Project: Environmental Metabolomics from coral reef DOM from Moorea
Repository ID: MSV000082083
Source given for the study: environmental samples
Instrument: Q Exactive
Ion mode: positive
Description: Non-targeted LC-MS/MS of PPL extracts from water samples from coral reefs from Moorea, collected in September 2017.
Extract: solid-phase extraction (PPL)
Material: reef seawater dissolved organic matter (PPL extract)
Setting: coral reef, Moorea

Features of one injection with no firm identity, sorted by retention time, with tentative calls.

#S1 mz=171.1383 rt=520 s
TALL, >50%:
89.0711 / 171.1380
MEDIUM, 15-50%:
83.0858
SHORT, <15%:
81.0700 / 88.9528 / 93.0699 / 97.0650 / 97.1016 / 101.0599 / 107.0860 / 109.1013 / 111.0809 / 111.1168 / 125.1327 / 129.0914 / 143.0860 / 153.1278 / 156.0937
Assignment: Ion C10H19O2+, likely [M+H]+ of C10H18O2; structure open.

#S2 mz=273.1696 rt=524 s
TALL, >50%:
111.0442 [C6H7O2+ loss of C8H18O3] / 129.0548 [C6H9O3+ loss of C8H16O2] / 273.1703 [C14H25O5+ (precursor)]
MEDIUM, 15-50%:
81.0702 [C6H9+ loss of C8H16O5] / 83.0494 [C5H7O+ loss of C9H18O4] / 95.0856 [C7H11+ loss of C7H14O5] / 101.0599 [C5H9O2+ loss of C9H16O3] / 121.1013 [C9H13+ loss of C5H12O5] / 147.0655 [C6H11O4+ loss of C8H14O] / 163.1484 [C12H19+ loss of C2H6O5] / 191.1069 [C12H15O2+ loss of C2H10O3] / 201.1123 [C10H17O4+ loss of C4H8O]
SHORT, <15%:
107.0856 [C8H11+ loss of C6H14O5] / 145.1013 [C11H13+ loss of C3H12O5] / 163.1120 [C11H15O+ loss of C3H10O4] / 181.1590 [C12H21O+ loss of C2H4O4] / 209.1173 [C12H17O3+ loss of C2H8O2] / 227.1262
Assignment: Tentative composition C14H25O5+. Estimated probability 0.84.

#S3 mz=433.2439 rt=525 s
TALL, >50%:
111.0443 [C6H7O2+] / 129.0549 [C6H9O3+] / 143.0706 [C7H11O3+] / 161.0812 [C7H13O4+] / 215.1284 [C11H19O4+]
MEDIUM, 15-50%:
101.0600 [C5H9O2+] / 115.0756 [C6H11O2+] / 147.0654 [C6H11O4+] / 183.1020 [C10H15O3+] / 201.1125 [C10H17O4+]
SHORT, <15%:
83.0495 [C5H7O+] / 93.0701 / 97.0651 [C6H9O+] / 119.0858 / 401.1972
Assignment: Ion C21H37O9+, likely [M+H]+ of C21H36O9; structure open. Estimated probability 0.75.

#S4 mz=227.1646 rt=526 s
TALL, >50%:
85.1014 [C6H13+ loss of C7H10O3] / 100.1122 / 113.0963 [C7H13O+ loss of C6H10O2] / 121.1013 [C9H13+ loss of C4H10O3] / 149.0964 [C10H13O+ loss of C3H10O2] / 151.1120 [C10H15O+ loss of C3H8O2] / 167.1069 [C10H15O2+ loss of C3H8O] / 195.1019
MEDIUM, 15-50%:
83.0494 [C5H7O+ loss of C8H16O2] / 93.0701 [C7H9+ loss of C6H14O3] / 95.0857 [C7H11+ loss of C6H12O3] / 107.0857 [C8H11+ loss of C5H12O3] / 111.0442 [C6H7O2+ loss of C7H16O] / 149.1328 [C11H17+ loss of C2H6O3] / 153.0912 [C9H13O2+ loss of C4H10O] / 177.0912 / 213.1125 / 227.1656 [C13H23O3+ (precursor)]
Assignment: Ion C13H23O3+, likely [M+H]+ of C13H22O3; structure open. Estimated probability 0.77.

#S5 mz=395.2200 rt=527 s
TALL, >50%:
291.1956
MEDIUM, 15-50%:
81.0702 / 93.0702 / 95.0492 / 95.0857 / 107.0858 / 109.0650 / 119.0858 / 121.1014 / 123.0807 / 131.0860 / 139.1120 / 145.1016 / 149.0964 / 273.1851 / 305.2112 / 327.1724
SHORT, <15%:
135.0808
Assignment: Fragments with one fitting formula: 149.0964 C10H13O+, 145.1016 C11H13+, 139.1120 C9H15O+, 135.0808 C9H11O+, 131.0860 C10H11+, 123.0807 C8H11O+, 121.1014 C9H13+, 119.0858 C9H11+, 109.0650 C7H9O+, 107.0858 C8H11+, 95.0857 C7H11+, 95.0492 C6H7O+, 93.0702 C7H9+, 81.0702 C6H9+. Candidate ion formulas, none certain: C23H32NaO4+ (score 0.12, explains 96%). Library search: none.

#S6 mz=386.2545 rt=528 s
TALL, >50%:
177.1275 [C12H17O+ (piece *Cc1cc(C)c(O)c(C(C)(C)C)c1)] / 207.1017 [C12H15O3+ loss of C8H21NO3]
MEDIUM, 15-50%:
87.0442 [C4H7O2+] / 121.0648 [C8H9O+] / 263.1642
SHORT, <15%:
89.0598 / 133.0860 / 163.0755 [C10H11O2+] / 219.1382 / 313.1642 [C16H25O6+ (piece *c1cc(CCC(=O)OCCOCCOCCO)cc(C)c1O)]
Assignment: [M+NH4]+ of C20H32O6, probably Cc1cc(CCC(=O)OCCOCCOCCO)cc(C(C)(C)C)c1O. Likely class: Benzene and substituted derivatives. Estimated probability 0.80.
Candidates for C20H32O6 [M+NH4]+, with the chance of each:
80% Cc1cc(CCC(=O)OCCOCCOCCO)cc(C(C)(C)C)c1O
20% not listed

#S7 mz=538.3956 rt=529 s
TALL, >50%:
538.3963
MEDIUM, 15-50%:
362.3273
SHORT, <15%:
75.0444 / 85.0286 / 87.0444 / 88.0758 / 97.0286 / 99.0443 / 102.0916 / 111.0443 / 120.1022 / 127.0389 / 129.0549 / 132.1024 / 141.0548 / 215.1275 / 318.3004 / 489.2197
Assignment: Candidate ion formulas, none certain: C27H56NO9+ (score 0.75, explains 97%). Under C27H56NO9+: main product ions: 362.3273 C20H44NO4+, 318.3004 C18H40NO3+, 215.1275 C11H19O4+, 141.0548 C7H9O3+, 129.0549 C6H9O3+, 127.0389 C6H7O3+, 111.0443 C6H7O2+, 99.0443 C5H7O2+, 97.0286 C5H5O2+, 87.0444 C4H7O2+, 85.0286 C4H5O2+, 75.0444 C3H7O2+. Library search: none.

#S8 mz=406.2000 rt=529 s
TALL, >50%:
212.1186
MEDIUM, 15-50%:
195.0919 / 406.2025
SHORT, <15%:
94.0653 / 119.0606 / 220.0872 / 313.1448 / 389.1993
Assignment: Fragments with one fitting formula: 119.0606 C7H7N2+, 94.0653 C6H8N+. No formula scored well. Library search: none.

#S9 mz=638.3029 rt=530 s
TALL, >50%:
155.0706 [C8H11O3+]
MEDIUM, 15-50%:
87.0443 [C4H7O2+] / 173.0814 [C8H13O4+] / 259.1180 [C12H19O6+]
SHORT, <15%:
99.0441 / 107.0861 / 111.0443 [C6H7O2+] / 191.0917 [C8H15O5+] / 215.1285 [C11H19O4+] / 241.1074 [C12H17O5+] / 242.9787 / 277.1300 / 345.1534 / 363.1657 / 431.1910
Assignment: [M+NH4]+ of C28H44O15, probably CC(O)CC(=O)OC(C)CC(=O)OC(C)CC(=O)OC(C)CC(=O)OC(C)CC(=O)OC(C)CC(=O)OC(C)CC(=O)O. Likely class: Carboxylic acids and derivatives. Estimated probability 0.74.
Candidates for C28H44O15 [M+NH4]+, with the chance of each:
74% CC(O)CC(=O)OC(C)CC(=O)OC(C)CC(=O)OC(C)CC(=O)OC(C)CC(=O)OC(C)CC(=O)OC(C)CC(=O)O
26% not listed

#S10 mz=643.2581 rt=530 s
TALL, >50%:
643.2558 [C28H44NaO15+ (precursor)]
MEDIUM, 15-50%:
195.0634 [C8H12NaO4+] / 281.0995 [C12H18NaO6+] / 367.1374 [C16H24NaO8+]
SHORT, <15%:
93.0700 [C7H9+] / 107.0854 [C8H11+] / 111.0442 [C6H7O2+] / 121.1015 [C9H13+] / 213.0732 [C8H14NaO5+] / 215.1279 [C11H19O4+] / 242.9794 / 299.1074 [C21H15O2+] / 313.0848 / 314.0870 / 385.1473 [C16H26NaO9+] / 453.1723 [C20H30NaO10+ loss of C8H14O5] / 471.1833 [C20H32NaO11+ loss of C8H12O4] / 539.2067
Assignment: [M+Na]+ of C28H44O15; best candidate, uncertain: CC(O)CC(=O)OC(C)CC(=O)OC(C)CC(=O)OC(C)CC(=O)OC(C)CC(=O)OC(C)CC(=O)OC(C)CC(=O)O. Likely class: Carboxylic acids and derivatives. Estimated probability 0.51.
Candidates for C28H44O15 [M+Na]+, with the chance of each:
51% CC(O)CC(=O)OC(C)CC(=O)OC(C)CC(=O)OC(C)CC(=O)OC(C)CC(=O)OC(C)CC(=O)OC(C)CC(=O)O
49% not listed

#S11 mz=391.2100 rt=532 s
TALL, >50%:
149.0237 [C8H5O3+] / 173.0964 [C12H13O+] / 391.2108 [C22H31O6+ (precursor)]
MEDIUM, 15-50%:
95.0857 [C7H11+] / 107.0856 [C8H11+] / 119.0858 [C9H11+] / 131.0859 [C10H11+] / 145.1012 [C11H13+] / 161.0966 [C11H13O+] / 281.1540 [C19H21O2+ loss of C3H10O4] / 299.1278 / 299.1646 [C19H23O3+ loss of C3H8O3] / 313.1434 [C19H21O4+ loss of C3H10O2] / 313.1801 [C20H25O3+ loss of C2H6O3] / 327.1591 [C20H23O4+ loss of C2H8O2] / 359.1474 / 373.2037
SHORT, <15%:
93.0701 [C7H9+]
Assignment: Ion C22H31O6+, likely [M+H]+ of C22H30O6; structure open. Estimated probability 0.75.

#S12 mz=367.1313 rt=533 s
TALL, >50%:
251.0471 [C14H12KO2+ loss of C6H12O2]
MEDIUM, 15-50%:
139.0156 [C5H8KO2+] / 187.1123 [C13H15O+ loss of C7H9KO3]
SHORT, <15%:
107.0857 [C8H11+] / 119.0857 [C9H11+] / 121.0652 [C8H9O+] / 135.0808 [C9H11O+] / 145.1015 [C11H13+] / 159.1173 [C12H15+] / 163.0760 [C10H11O2+] / 173.0965 [C12H13O+ loss of C8H11KO3] / 181.0866 [C10H13O3+ loss of C10H11KO] / 197.0576 [C8H14KO3+ loss of C12H10O] / 201.1277 [C14H17O+ loss of C6H7KO3] / 215.1077 [C14H15O2+ loss of C6H9KO2] / 229.1232 [C15H17O2+ loss of C5H7KO2] / 247.1324 [C15H19O3+ loss of C5H5KO] / 317.1752
Assignment: Ion C20H24KO4+, likely [M+K]+ of C20H24O4; structure open. A better scan would help confirm this. Estimated probability 0.73.

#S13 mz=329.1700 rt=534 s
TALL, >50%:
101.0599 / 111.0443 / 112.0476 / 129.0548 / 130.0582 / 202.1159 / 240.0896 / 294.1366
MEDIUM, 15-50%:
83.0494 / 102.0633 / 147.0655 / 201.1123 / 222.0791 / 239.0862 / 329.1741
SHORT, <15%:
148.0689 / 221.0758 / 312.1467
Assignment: Fragments with one fitting formula: 147.0655 C6H11O4+, 129.0548 C6H9O3+, 111.0443 C6H7O2+, 101.0599 C5H9O2+, 83.0494 C5H7O+. No formula scored well. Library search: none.

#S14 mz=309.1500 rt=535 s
TALL, >50%:
101.0599 [C5H9O2+] / 111.0443 [C6H7O2+ loss of C14H14O] / 129.0548 [C6H9O3+ loss of C14H12]
MEDIUM, 15-50%:
83.0494 [C5H7O+] / 201.1124
SHORT, <15%:
91.0311 / 147.0654 / 191.0836 / 219.0788 / 237.0892 / 291.1357
Assignment: Tentative composition C20H21O3+. Possibly formed in the source. Estimated probability 0.53.

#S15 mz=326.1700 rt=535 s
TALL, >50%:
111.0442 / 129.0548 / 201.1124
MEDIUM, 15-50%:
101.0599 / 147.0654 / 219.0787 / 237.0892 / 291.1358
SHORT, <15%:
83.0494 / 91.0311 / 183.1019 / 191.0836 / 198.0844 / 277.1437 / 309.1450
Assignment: Fragments with one fitting formula: 147.0654 C6H11O4+, 129.0548 C6H9O3+, 111.0442 C6H7O2+, 101.0599 C5H9O2+, 83.0494 C5H7O+. No formula scored well. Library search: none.
